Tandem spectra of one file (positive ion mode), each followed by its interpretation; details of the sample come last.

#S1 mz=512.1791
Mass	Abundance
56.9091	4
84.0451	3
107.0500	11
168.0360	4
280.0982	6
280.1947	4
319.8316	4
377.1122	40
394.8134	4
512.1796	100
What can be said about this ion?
By mass alone: 107.0500 C7H7O+, 84.0451 C4H6NO+. Retention 2.6 min.

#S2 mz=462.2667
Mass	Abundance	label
105.0704	17	C8H9+
119.0860	15	C9H11+
126.0224	81	C2H8NO3S+
157.1016	16	C12H13+
159.1172	16	C12H15+
209.1329	20	C16H17+
227.1438	14	C16H19O+
319.2424	22
337.2531	56
462.2682	100	C26H40NO4S+ precursor
What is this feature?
Tentative composition C26H40NO4S+. Retention 2.6 min.

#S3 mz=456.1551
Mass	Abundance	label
107.0498	100	C7H7O+
134.0606	13	C8H8NO+
261.1029	23	C17H13N2O+
278.1294	19	C17H16N3O+
288.1139	21	C18H14N3O+
306.1243	20	C18H16N3O2+
334.1195	13	C19H16N3O3+
338.1142	21	C18H16N3O4+
394.1559	14	C25H20N3O2+
412.1666	15	C25H22N3O3+
What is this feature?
C26H22N3O5+; most likely C26H21N3O5 as [M+H]+. No structure assigned. Retention 2.6 min.
Candidates for C26H21N3O5 [M+H]+, with the chance of each: c2-hydroperoxy-coelenterazine, O=C1N2C=C(c3ccc(O)cc3)N=C(Cc3ccccc3)C2=NC1(Cc1ccc(O)cc1)OO: 0.27; coelenterazine dioxetanone, O=C1OOC1(Cc1ccc(O)cc1)Nc1ncc(-c2ccc(O)cc2)nc1Cc1ccccc1: 0.25; none of these: 0.48

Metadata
Organism or sample type: Mus musculus
Acquired on: Q Exactive Plus
This injection: health: influenza; treatment: influenza A virus infection; method: C8 reverse phase, positive polarity, ddMS2, Q Exactive Plus; material: lung tissue; extract: methanol-water then dichloromethane-methanol; latitude and longitude as deposited: 35.19 N, 97.44 W
Data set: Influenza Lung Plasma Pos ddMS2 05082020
